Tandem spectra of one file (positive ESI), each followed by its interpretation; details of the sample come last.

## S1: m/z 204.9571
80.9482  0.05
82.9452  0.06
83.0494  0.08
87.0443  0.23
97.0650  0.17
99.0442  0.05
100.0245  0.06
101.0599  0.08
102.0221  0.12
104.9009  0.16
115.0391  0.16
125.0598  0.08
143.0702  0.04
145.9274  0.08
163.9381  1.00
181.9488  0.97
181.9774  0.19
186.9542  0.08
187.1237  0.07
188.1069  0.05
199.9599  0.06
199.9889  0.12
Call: Reads as inorganic or metal-containing ion. A better scan would help confirm this. Confidence 0.78. Observed at 0.6 min.

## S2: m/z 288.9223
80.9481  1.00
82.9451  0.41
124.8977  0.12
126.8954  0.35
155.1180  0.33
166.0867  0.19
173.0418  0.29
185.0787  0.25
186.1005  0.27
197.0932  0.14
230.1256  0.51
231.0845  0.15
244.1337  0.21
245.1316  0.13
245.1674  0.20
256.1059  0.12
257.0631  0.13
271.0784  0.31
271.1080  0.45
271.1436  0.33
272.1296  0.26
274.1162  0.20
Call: Reads as inorganic or metal-containing ion. A better scan would help confirm this. Confidence 0.78. Observed at 0.6 min.

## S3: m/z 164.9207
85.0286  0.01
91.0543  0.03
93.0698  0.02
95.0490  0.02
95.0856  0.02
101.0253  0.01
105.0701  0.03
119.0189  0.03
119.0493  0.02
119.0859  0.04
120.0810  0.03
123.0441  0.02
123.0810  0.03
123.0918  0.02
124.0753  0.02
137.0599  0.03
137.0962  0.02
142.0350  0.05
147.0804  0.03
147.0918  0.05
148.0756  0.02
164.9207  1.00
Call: No annotation. Observed at 0.6 min.

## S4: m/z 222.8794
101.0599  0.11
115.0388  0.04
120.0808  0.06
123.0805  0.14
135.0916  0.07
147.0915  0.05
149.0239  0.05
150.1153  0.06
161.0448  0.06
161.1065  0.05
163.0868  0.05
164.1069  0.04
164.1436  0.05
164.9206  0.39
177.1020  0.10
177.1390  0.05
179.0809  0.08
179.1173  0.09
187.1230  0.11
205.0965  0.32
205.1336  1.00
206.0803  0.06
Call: No confident match or formula. Observed at 0.7 min.

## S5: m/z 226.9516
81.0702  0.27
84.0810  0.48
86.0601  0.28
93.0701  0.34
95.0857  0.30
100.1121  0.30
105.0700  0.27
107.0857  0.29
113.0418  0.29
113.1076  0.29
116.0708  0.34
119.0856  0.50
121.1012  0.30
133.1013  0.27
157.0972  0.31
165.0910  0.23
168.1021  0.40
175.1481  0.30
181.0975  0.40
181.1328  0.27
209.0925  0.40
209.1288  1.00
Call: Probably not a sample metabolite as such: salt cluster ion, C3H3O6Na4+. A better scan would help confirm this. Confidence 0.95. Observed at 0.7 min.

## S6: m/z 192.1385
86.0601  0.01 C4H8NO+
100.0758  0.01 C5H10NO+ from *C(=O)N(CC)CC
118.0864  0.01
119.0493  0.11 C8H7O+ from *C(=O)c1cccc(C)c1
128.0193  0.02
134.0962  0.01 C9H12N+ loss of C3H6O
146.0964  0.01 C10H12N+ loss of C2H6O
148.1120  0.01 C10H14N+ loss of C2H4O
150.0915  0.01 C9H12NO+ loss of C3H6
164.1070  0.01 C10H14NO+ loss of C2H4
174.0914  0.03
174.1279  0.03 C12H16N+ loss of H2O
174.1488  0.01
177.1151  0.01
192.1383  1.00 precursor
Call: [M+H]+ of C12H17NO, probably DEET, CCN(CC)C(=O)c1cccc(C)c1. Likely class: Benzene and substituted derivatives. Confidence 0.78. Observed at 0.7 min.
Chance of each structure for C12H17NO [M+H]+: DEET, CCN(CC)C(=O)c1cccc(C)c1: 0.78 | none of these: 0.22

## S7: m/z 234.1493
111.0444  0.01 C6H7O2+
146.0963  0.01 C10H12N+ loss of C4H8O2
160.1115  0.01 C11H14N+ loss of C3H6O2
173.0827  0.01 C11H11NO+•
174.1280  0.01 C12H16N+ loss of C2H4O2
181.0862  0.01
188.1072  0.03 C12H14NO+ loss of C2H6O
188.1430  0.01 C13H18N+ loss of CH2O2
190.1223  0.01 C12H16NO+ loss of C2H4O
192.1013  0.01 C11H14NO2+ loss of C3H6
199.0967  0.01
206.1163  0.01
216.1025  0.05
216.1382  0.02 C14H18NO+ loss of H2O
216.1719  0.01
217.1077  0.01
234.1490  1.00 precursor
Call: The ion is C14H20NO2+. Confidence 0.93. Observed at 0.7 min.

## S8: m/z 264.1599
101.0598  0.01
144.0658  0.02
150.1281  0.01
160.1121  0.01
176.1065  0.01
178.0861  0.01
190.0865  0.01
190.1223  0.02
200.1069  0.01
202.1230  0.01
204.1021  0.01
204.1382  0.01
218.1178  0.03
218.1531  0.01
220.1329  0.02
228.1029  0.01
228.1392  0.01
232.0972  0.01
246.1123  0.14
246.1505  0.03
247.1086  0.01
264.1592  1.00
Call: The ion is C15H22NO3+. Observed at 0.7 min.

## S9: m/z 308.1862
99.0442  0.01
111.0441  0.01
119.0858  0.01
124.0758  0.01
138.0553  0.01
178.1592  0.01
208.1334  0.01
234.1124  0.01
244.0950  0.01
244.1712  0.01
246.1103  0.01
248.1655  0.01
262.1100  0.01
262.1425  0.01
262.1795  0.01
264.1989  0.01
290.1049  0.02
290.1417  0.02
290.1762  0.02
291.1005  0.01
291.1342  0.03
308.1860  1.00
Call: Best ion formula, uncertain: C17H26NO4+. A better scan would help confirm this. Observed at 0.7 min.

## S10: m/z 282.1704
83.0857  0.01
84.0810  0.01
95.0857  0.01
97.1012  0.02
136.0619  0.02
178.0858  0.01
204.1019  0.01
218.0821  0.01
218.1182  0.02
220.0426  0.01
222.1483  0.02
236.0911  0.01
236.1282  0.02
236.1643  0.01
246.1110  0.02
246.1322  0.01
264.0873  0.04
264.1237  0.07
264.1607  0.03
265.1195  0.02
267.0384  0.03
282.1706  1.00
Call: The ion is C15H24NO4+. A better scan would help confirm this. Observed at 0.7 min.

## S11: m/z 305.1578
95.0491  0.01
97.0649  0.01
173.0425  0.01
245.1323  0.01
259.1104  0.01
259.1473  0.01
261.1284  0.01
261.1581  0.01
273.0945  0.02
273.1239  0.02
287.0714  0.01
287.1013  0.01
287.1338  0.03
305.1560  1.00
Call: Best ion formula, uncertain: C12H26NaO7+. This ion alone may not settle the call. Observed at 0.7 min.

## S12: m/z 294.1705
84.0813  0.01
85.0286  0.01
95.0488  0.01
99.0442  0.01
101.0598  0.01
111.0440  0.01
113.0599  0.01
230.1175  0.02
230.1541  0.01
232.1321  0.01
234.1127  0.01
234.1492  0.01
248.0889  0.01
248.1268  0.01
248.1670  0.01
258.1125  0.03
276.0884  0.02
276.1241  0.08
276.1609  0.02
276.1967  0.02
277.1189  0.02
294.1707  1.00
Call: The ion is C16H24NO4+. A better scan would help confirm this. Observed at 0.7 min.

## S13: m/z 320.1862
95.0493  0.01 C6H7O+
111.0445  0.01 C6H7O2+
176.1433  0.01 C12H18N+
206.0502  0.03
221.0794  0.01
230.1545  0.04 C15H20NO+ loss of C3H6O3
239.0915  0.02
246.1500  0.01 C15H20NO2+ loss of C3H6O2
249.0757  0.01
258.1492  0.02 C16H20NO2+ loss of C2H6O2
267.0867  0.02
267.1227  0.01
274.1455  0.01
276.1629  0.01
284.1290  0.01
285.0970  0.02
302.1053  0.01
302.1412  0.03
302.1759  0.02 C18H24NO3+ loss of H2O
303.1059  0.01
303.1374  0.01
320.1862  1.00 precursor
Call: Best ion formula, uncertain: C18H26NO4+. A better scan would help confirm this. Confidence 0.83. Observed at 0.7 min.

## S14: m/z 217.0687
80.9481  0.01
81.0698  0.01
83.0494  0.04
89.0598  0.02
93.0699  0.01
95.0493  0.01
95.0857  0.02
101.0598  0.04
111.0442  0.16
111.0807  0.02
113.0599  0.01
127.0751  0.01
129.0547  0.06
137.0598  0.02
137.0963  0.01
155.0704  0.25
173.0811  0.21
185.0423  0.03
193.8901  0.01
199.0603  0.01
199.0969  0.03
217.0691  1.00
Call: Best ion formula, uncertain: C7H14NaO6+. A better scan would help confirm this. Observed at 0.8 min.

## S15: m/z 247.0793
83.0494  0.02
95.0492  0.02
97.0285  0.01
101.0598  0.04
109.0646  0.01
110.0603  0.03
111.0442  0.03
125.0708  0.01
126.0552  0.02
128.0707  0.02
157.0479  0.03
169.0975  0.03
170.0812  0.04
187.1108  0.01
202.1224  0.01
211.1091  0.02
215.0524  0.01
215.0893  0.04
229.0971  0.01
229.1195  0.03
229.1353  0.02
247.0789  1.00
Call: Best ion formula, uncertain: C8H16NaO7+. Observed at 0.8 min.

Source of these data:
Source given for the study: environmental samples
Instrument: Q Exactive
Study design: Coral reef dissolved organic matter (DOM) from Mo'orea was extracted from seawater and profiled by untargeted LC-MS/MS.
Material: seawater DOM (PPL extract)
Method: Q Exactive LC-MS/MS, PPL extract
Setting: coral reef, Mo'orea
Study: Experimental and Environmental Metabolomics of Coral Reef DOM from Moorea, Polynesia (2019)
